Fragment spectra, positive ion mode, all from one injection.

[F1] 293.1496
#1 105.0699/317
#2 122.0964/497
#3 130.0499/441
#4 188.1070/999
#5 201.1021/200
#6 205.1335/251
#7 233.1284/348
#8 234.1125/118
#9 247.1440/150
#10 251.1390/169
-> Tentatively 2-acetamido-5-oxo-5-(2-phenylethylamino)pentanoic acid, CC(=O)NC(CCC(=O)NCCc1ccccc1)C(=O)O (C15H20N2O4, [M+H]+). Likely class: Carboxylic acids and derivatives. Observed at 176 s.
Fragment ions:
251.1390 C13H19N2O3+ loss of C2H2O
247.1440 C14H19N2O2+ loss of CH2O2
234.1125 C13H16NO3+ loss of C2H5NO
233.1284 C13H17N2O2+ loss of C2H4O2
205.1335 C12H17N2O+ loss of C3H4O3
201.1021 C12H13N2O+ loss of C3H8O3
188.1070 C12H14NO+ loss of C3H7NO3
130.0499 C5H8NO3+ loss of C10H13NO
122.0964 C8H12N+ loss of C7H9NO4
105.0699 C8H9+ loss of C7H12N2O4
Candidates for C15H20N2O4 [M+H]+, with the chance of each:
2-acetamido-5-oxo-5-(2-phenylethylamino)pentanoic acid, CC(=O)NC(CCC(=O)NCCc1ccccc1)C(=O)O 0.68
other 0.32

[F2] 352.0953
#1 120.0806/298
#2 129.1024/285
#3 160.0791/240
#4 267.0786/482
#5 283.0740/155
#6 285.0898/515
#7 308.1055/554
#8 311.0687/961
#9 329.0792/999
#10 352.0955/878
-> Precursor loses CO2 to 308.1055. By mass alone: 129.1024 C6H13N2O+, 120.0806 C8H10N+. Possible markers: 120.0806 (phenylalanine immonium). Observed at 147 s.

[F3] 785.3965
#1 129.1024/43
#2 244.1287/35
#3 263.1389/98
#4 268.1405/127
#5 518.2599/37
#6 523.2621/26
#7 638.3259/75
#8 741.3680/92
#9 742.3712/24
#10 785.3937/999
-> Ion formula probably C39H54N8NaO8+. Observed at 160 s.
Fragment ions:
785.3937 C39H54N8NaO8+ (precursor)
263.1389 C14H19N2O3+
129.1024 C6H13N2O+

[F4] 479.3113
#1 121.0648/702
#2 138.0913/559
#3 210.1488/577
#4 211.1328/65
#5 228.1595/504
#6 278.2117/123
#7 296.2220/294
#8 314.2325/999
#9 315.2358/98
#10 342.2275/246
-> Ion formula probably C26H43N2O6+. Observed at 301 s.
Fragment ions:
342.2275 C18H32NO5+ loss of C8H11NO
314.2325 C17H32NO4+ loss of C9H11NO2
296.2220 C17H30NO3+ loss of C9H13NO3
278.2117 C17H28NO2+
228.1595 C12H22NO3+
211.1328 C12H19O3+
210.1488 C12H20NO2+
138.0913 C8H12NO+
121.0648 C8H9O+

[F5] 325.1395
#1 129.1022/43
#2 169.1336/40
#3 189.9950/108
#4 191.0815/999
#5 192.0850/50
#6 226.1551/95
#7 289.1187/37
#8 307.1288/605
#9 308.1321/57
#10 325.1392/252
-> Tentatively Quinoxalinedione + 2Methyl +, Cc1cc2[nH]c(=O)c(=O)n(CC(O)C(O)C(O)CO)c2cc1C (C15H20N2O6, [M+H]+). Likely class: Diazanaphthalenes. Observed at 134 s.
Fragment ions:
325.1392 C15H21N2O6+ (precursor)
307.1288 C15H19N2O5+ loss of H2O
191.0815 C10H11N2O2+ loss of C5H10O4
169.1336 C9H17N2O+ loss of C6H4O5
129.1022 C6H13N2O+ loss of C9H8O5
Candidates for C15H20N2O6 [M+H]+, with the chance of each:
Quinoxalinedione + 2Methyl +, Cc1cc2[nH]c(=O)c(=O)n(CC(O)C(O)C(O)CO)c2cc1C 0.57
CC1NC(=O)c2ccccc2N(CC(O)C(O)C(O)CO)C1=O 0.04
Cc1cc2[nH]c(=O)c(=O)[nH]c2c(CC(O)C(O)C(O)CO)c1C 0.04
other 0.35

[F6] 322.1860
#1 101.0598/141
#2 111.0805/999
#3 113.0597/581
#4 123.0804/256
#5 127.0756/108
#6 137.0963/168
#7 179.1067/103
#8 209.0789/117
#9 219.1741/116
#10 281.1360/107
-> Ion C14H28NO7+, likely [M+NH4]+ of C14H24O7; structure open. Observed at 278 s.
Fragment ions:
179.1067 C11H15O2+ loss of C3H13NO5
137.0963 C9H13O+ loss of C5H15NO6
127.0756 C7H11O2+ loss of C7H17NO5
123.0804 C8H11O+ loss of C6H17NO6
113.0597 C6H9O2+
111.0805 C7H11O+
101.0598 C5H9O2+

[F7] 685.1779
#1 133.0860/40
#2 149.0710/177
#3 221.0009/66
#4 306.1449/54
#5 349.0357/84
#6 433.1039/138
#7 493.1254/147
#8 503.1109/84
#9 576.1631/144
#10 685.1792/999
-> By mass alone: 133.0860 C6H13O3+. Possible markers: 133.0860 (polyethylene glycol unit). Observed at 273 s.

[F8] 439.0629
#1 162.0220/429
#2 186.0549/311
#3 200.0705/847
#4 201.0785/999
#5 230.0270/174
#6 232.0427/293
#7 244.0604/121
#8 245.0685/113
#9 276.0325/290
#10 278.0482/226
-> Tentative formulas, best first: C18H19N2O7S2+ (100% of fragment height). If right, neutral C18H18N2O7S2, [M+H]+. Assuming C18H19N2O7S2+: peaks explained: 278.0482 C13H12NO4S+, 276.0325 C13H10NO4S+, 244.0604 C13H10NO4+, 232.0427 C12H10NO2S+, 230.0270 C12H8NO2S+, 200.0705 C12H10NO2+, 186.0549 C11H8NO2+, 162.0220 C5H8NO3S+. Observed at 227 s.

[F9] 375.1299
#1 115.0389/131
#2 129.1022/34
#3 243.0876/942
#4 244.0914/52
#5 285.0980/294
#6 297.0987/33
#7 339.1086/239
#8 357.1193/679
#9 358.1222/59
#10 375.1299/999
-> Ion formula probably C17H19N4O6+. Likely class: Pteridines and derivatives. Observed at 145 s.
Fragment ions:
375.1299 C17H19N4O6+ (precursor)
357.1193 C17H17N4O5+ loss of H2O
339.1086 C17H15N4O4+ loss of 2 H2O
285.0980 C14H13N4O3+ loss of C3H6O3
243.0876 C12H11N4O2+ loss of C5H8O4
115.0389 C5H7O3+
Candidates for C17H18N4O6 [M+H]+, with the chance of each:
Vitamin B2 aldehyde, Cc1cc2nc3c(=O)[nH]c(=O)nc-3n(CC(O)C(O)C(O)C=O)c2cc1C 0.33
Cc1cc2nc3c(=O)[nH]c(=O)nc-3n(CC3OC(O)C(O)C3O)c2cc1C 0.13
other 0.54

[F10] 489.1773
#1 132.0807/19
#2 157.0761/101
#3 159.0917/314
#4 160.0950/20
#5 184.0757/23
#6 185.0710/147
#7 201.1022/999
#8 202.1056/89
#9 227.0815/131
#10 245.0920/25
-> Ion formula probably C26H25N4O6+. Observed at 170 s.
Fragment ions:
227.0815 C13H11N2O2+
201.1022 C12H13N2O+
185.0710 C11H9N2O+
159.0917 C10H11N2+
157.0761 C10H9N2+

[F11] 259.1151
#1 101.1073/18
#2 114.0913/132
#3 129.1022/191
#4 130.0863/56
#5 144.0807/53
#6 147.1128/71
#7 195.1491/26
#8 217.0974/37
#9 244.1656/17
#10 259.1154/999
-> By mass alone: 147.1128 C6H15N2O2+, 101.1073 C5H13N2+. Observed at 110 s.

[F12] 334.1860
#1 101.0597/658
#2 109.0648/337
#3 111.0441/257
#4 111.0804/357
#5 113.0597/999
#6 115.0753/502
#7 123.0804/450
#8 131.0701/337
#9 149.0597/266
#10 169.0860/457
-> Ion C15H28NO7+, likely [M+NH4]+ of C15H24O7; structure open. Observed at 278 s.
Fragment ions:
169.0860 C9H13O3+ loss of C6H15NO4
149.0597 C9H9O2+ loss of C6H19NO5
131.0701 C6H11O3+
123.0804 C8H11O+
115.0753 C6H11O2+
113.0597 C6H9O2+
111.0804 C7H11O+
111.0441 C6H7O2+
109.0648 C7H9O+
101.0597 C5H9O2+

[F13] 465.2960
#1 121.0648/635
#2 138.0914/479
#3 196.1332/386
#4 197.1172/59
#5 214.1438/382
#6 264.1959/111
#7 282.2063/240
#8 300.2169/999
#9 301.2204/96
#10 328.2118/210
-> Ion formula probably C25H41N2O6+. Observed at 280 s.
Fragment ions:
328.2118 C17H30NO5+ loss of C8H11NO
300.2169 C16H30NO4+ loss of C9H11NO2
282.2063 C16H28NO3+ loss of C9H13NO3
264.1959 C16H26NO2+
214.1438 C11H20NO3+
197.1172 C11H17O3+
196.1332 C11H18NO2+
138.0914 C8H12NO+
121.0648 C8H9O+

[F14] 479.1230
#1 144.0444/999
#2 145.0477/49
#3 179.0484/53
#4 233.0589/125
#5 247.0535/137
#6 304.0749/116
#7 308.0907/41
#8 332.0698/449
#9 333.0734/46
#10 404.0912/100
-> Tentative formulas, best first: C20H23N4O8S+ (100% of fragment height). Observed at 190 s.

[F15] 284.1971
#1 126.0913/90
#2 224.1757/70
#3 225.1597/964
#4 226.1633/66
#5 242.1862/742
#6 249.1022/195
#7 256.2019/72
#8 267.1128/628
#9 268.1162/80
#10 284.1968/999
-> Ion formula probably C14H26N3O3+. Observed at 135 s.
Fragment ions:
284.1968 C14H26N3O3+ (precursor)
256.2019 C13H26N3O2+ loss of CO
242.1862 C12H24N3O2+ loss of C2H2O
225.1597 C12H21N2O2+ loss of C2H5NO
224.1757 C12H22N3O+ loss of C2H4O2
126.0913 C7H12NO+ loss of C7H14N2O2

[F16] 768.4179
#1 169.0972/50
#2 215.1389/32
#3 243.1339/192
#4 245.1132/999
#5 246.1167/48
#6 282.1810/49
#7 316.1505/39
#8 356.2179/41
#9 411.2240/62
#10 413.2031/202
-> Ion formula probably C35H58N7O12+. Observed at 172 s.
Fragment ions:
282.1810 C14H24N3O3+
245.1132 C10H17N2O5+
243.1339 C11H19N2O4+
169.0972 C8H13N2O2+

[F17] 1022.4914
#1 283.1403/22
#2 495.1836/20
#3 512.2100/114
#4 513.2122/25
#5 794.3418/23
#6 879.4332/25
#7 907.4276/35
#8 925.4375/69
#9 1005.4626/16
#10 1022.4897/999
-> Precursor loses NH3 to 1005.4626. Observed at 151 s.

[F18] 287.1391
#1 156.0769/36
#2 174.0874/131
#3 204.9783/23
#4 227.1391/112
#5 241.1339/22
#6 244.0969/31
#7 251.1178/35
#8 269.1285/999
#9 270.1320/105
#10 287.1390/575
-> Ion formula probably C16H19N2O3+. Observed at 130 s.
Fragment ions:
287.1390 C16H19N2O3+ (precursor)
269.1285 C16H17N2O2+ loss of H2O
Candidates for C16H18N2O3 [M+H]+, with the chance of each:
OCC(O)C(O)CCc1nccc2c1[nH]c1ccccc12 (in silico) 0.12
Epiisopiloturine, Cn1cnc(CC2COC(=O)C2C(O)c2ccccc2)c1 0.05
Pilosine, Cn1cncc1CC1COC(=O)C1C(O)c1ccccc1 0.04
other 0.79

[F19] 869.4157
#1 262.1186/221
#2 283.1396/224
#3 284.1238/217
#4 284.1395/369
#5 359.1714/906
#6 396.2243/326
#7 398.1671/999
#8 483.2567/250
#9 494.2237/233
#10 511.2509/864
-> Ion C40H57N10O12+, likely [M+H]+ of C40H56N10O12; structure open. Likely class: Polypeptides. Observed at 203 s.
Fragment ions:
284.1395 C16H18N3O2+
284.1238 C12H18N3O5+
262.1186 C13H16N3O3+

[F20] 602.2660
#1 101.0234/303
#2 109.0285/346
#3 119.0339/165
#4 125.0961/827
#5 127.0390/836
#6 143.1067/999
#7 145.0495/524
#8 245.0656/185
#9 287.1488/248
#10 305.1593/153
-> Ion formula probably C24H44NO16+. Observed at 219 s.
Fragment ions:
305.1593 C14H25O7+
287.1488 C14H23O6+
245.0656 C10H13O7+
145.0495 C6H9O4+
143.1067 C8H15O2+
127.0390 C6H7O3+
125.0961 C8H13O+
119.0339 C4H7O4+
109.0285 C6H5O2+
101.0234 C4H5O3+

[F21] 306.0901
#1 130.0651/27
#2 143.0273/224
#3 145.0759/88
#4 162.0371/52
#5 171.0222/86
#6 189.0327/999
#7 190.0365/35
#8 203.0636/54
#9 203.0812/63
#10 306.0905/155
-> Ion formula probably C14H16N3O3S+. Observed at 187 s.
Fragment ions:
306.0905 C14H16N3O3S+ (precursor)
203.0812 C11H11N2O2+ loss of C3H5NOS
203.0636 C11H11N2S+ loss of C3H5NO3
189.0327 C6H9N2O3S+ loss of C8H7N
171.0222 C6H7N2O2S+ loss of C8H9NO
162.0371 C9H8NS+ loss of C5H8N2O3
145.0759 C9H9N2+ loss of C5H7NO3S
143.0273 C5H7N2OS+ loss of C9H9NO2

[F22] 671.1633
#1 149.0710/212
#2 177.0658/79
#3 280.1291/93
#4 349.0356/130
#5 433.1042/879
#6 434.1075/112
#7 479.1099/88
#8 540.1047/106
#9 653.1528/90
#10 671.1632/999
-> Precursor loses H2O to 653.1528. Observed at 245 s.

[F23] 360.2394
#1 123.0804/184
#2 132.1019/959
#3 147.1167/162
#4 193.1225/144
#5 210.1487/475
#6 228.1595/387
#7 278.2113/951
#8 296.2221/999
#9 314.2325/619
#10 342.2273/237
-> Ion formula probably C18H34NO6+. Observed at 276 s.
Fragment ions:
342.2273 C18H32NO5+ loss of H2O
314.2325 C17H32NO4+ loss of CH2O2
296.2221 C17H30NO3+ loss of CH2O2 + H2O
278.2113 C17H28NO2+ loss of CH6O4
228.1595 C12H22NO3+ loss of C6H12O3
210.1487 C12H20NO2+ loss of C6H14O4
193.1225 C12H17O2+ loss of C6H17NO4
147.1167 C11H15+
132.1019 C6H14NO2+
123.0804 C8H11O+

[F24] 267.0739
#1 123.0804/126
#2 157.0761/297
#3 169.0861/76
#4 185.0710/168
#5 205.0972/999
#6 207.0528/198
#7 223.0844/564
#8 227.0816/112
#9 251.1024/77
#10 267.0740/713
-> Probably not a sample metabolite as such: calcium adduct ion, CaC6H17N3O6+. Observed at 170 s.

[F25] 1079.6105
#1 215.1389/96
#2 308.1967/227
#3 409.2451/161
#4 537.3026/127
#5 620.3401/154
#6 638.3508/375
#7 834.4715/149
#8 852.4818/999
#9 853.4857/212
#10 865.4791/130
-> [M+H]+ of C49H82N12O15; a weak lead is CCC(C)C(NC(=O)C(N)CC(N)=O)C(=O)N1CCCC1C(=O)N1CCCC1C(=O)NC(CC(C)C)C(=O)NC(C(=O)NC(CCC(N)=O)C(=O)NC(C(=O)N1CCCC1C(=O)NC(C(=O)O)C(C)C)C(C)O)C(C)O or something close to it. Likely class: Polypeptides. Observed at 191 s.
Fragment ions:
308.1967 C16H26N3O3+
215.1389 C10H19N2O3+
Candidates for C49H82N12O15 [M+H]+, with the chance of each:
CCC(C)C(NC(=O)C(N)CC(N)=O)C(=O)N1CCCC1C(=O)N1CCCC1C(=O)NC(CC(C)C)C(=O)NC(C(=O)NC(CCC(N)=O)C(=O)NC(C(=O)N1CCCC1C(=O)NC(C(=O)O)C(C)C)C(C)O)C(C)O 0.23
other 0.77

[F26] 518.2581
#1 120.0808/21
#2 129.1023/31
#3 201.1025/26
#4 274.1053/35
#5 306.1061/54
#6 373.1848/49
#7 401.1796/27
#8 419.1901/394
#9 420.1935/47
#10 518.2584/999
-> Ion C23H37N5NaO7+, likely [M+Na]+ of C23H37N5O7; structure open. Observed at 170 s.
Fragment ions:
518.2584 C23H37N5NaO7+ (precursor)
419.1901 C18H28N4NaO6+ loss of C5H9NO
401.1796 C18H26N4NaO5+ loss of C5H11NO2
373.1848 C17H26N4NaO4+ loss of C6H11NO3
201.1025 C12H13N2O+
129.1023 C6H13N2O+
120.0808 C8H10N+
Candidates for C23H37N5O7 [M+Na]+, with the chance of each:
CC(C)CC(NC(=O)C1CCCN1C(=O)CNC(=O)C1CCC(=O)N1)C(=O)NC(C(=O)O)C(C)C (in silico) 0.06
CCC(C)C(NC(=O)C1CCCN1C(=O)CNC(=O)C1CCC(=O)N1)C(=O)NC(C(=O)O)C(C)C (in silico) 0.06
other 0.88

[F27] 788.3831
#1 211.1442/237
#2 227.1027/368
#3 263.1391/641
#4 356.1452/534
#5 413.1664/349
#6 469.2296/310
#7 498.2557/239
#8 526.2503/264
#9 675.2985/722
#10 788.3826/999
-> Ion C37H54N7O12+, likely [M+H]+ of C37H53N7O12; structure open. Observed at 180 s.
Fragment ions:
788.3826 C37H54N7O12+ (precursor)
675.2985 C31H43N6O11+ loss of C6H11NO
526.2503 C23H36N5O9+
263.1391 C14H19N2O3+
227.1027 C10H15N2O4+
211.1442 C11H19N2O2+
Candidates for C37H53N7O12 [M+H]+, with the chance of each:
CCC(C)C(N)C(=O)N1CCCC1C(=O)NC(CCC(=O)O)C(=O)NC(CCC(=O)O)C(=O)NCC(=O)N1CCCC1C(=O)NC(Cc1ccccc1)C(=O)O (in silico) 0.13
other 0.87

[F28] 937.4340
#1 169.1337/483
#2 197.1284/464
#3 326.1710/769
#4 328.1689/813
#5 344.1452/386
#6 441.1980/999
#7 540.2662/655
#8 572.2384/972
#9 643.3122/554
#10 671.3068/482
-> By mass alone: 169.1337 C9H17N2O+. Observed at 203 s.

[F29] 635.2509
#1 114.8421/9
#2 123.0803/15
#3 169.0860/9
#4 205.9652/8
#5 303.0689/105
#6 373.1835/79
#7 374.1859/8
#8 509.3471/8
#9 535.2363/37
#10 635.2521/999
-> Ion formula probably C26H44NaO16+. Observed at 276 s.
Fragment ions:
635.2521 C26H44NaO16+ (precursor)
373.1835 C16H30NaO8+
303.0689 C10H16NaO9+
169.0860 C9H13O3+
123.0803 C8H11O+

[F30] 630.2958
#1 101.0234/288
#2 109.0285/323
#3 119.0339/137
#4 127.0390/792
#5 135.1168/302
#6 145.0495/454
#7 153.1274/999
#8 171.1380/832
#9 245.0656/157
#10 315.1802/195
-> Ion formula probably C26H48NO16+. Observed at 275 s.
Fragment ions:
315.1802 C16H27O6+
245.0656 C10H13O7+
171.1380 C10H19O2+
153.1274 C10H17O+
145.0495 C6H9O4+
135.1168 C10H15+
127.0390 C6H7O3+
119.0339 C4H7O4+
109.0285 C6H5O2+
101.0234 C4H5O3+

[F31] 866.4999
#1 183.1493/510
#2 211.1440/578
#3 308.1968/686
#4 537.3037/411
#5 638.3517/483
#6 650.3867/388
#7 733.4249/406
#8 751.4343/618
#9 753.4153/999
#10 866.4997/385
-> [M+H]+ of C40H67N9O12; a weak lead is CCC(C)C(N)C(=O)N1CCCC1C(=O)N1CCCC1C(=O)NC(CC(C)C)C(=O)NC(C(=O)NC(CCC(N)=O)C(=O)NC(C(=O)N1CCCC1C(=O)O)C(C)O)C(C)O or something close to it. Likely class: Polypeptides. Observed at 173 s.
Fragment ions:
866.4997 C40H68N9O12+ (precursor)
308.1968 C16H26N3O3+
211.1440 C11H19N2O2+
183.1493 C10H19N2O+
Candidates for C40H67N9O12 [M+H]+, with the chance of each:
CCC(C)C(N)C(=O)N1CCCC1C(=O)N1CCCC1C(=O)NC(CC(C)C)C(=O)NC(C(=O)NC(CCC(N)=O)C(=O)NC(C(=O)N1CCCC1C(=O)O)C(C)O)C(C)O 0.10
other 0.90

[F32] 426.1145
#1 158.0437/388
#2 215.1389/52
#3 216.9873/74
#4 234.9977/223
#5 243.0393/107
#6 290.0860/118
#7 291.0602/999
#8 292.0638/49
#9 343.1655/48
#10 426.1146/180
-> Ion C14H22N5NaO7P+, likely [M+Na]+ of C14H22N5O7P; structure open. Likely class: Purine nucleotides. Observed at 108 s.
Fragment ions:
426.1146 C14H22N5NaO7P+ (precursor)
216.9873 C5H7NaO6P+
158.0437 C5H5N5Na+
Candidates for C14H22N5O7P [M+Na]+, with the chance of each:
B-Factor, CCCCOP(=O)(O)OC1C(CO)OC(n2cnc3c(N)ncnc32)C1O 0.30
CCCCOP(=O)(O)OC1C(O)C(CO)OC1n1cnc2c(N)ncnc21 (in silico) 0.04
other 0.66

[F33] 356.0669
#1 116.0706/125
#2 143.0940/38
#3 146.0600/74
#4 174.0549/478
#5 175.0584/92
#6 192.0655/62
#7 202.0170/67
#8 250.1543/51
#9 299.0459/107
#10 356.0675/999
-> Ion C15H15N3NaO4S+, likely [M+Na]+ of C15H15N3O4S; structure open. Likely class: Carboxylic acids and derivatives. Another ion of the same compound would help confirm this. Observed at 188 s.
Fragment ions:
356.0675 C15H15N3NaO4S+ (precursor)
299.0459 C13H12N2NaO3S+ loss of C2H3NO
202.0170 C7H8NO4S+ loss of C8H7N2Na
192.0655 C10H10NO3+ loss of C5H5N2NaOS
174.0549 C10H8NO2+ loss of C5H7N2NaO2S
146.0600 C9H8NO+
116.0706 C5H10NO2+

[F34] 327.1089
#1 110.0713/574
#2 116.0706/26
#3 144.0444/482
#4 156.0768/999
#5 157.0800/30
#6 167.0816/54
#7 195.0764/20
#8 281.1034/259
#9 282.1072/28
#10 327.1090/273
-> Ion C16H15N4O4+, likely [M+H]+ of C16H14N4O4; structure open. Likely class: Carboxylic acids and derivatives. Observed at 130 s.
Fragment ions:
327.1090 C16H15N4O4+ (precursor)
281.1034 C15H13N4O2+ loss of CH2O2
167.0816 C8H11N2O2+ loss of C8H4N2O2
156.0768 C6H10N3O2+ loss of C10H5NO2
144.0444 C9H6NO+ loss of C7H9N3O3
110.0713 C5H8N3+

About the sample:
Organism: Streptomyces sp.
Acquired on: Q Exactive
Study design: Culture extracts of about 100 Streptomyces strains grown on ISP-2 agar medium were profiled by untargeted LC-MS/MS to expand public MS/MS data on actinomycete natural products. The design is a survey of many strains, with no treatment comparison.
Time: 14 days
Method: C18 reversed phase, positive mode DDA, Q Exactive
Extract: methanol
Medium: ISP-2 agar
Material: culture extract
Data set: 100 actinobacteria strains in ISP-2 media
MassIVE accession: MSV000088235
